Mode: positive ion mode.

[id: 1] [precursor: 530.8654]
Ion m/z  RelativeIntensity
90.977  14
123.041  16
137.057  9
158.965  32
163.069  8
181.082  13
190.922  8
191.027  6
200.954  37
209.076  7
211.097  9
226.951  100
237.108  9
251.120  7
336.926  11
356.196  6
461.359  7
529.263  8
Likely inorganic or metal-containing ion. Confidence 0.80. It comes off at 636 s.

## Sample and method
Organism: Homo sapiens
MS platform: maXis
Material: feces
Clinical group: ulcerative colitis
Title: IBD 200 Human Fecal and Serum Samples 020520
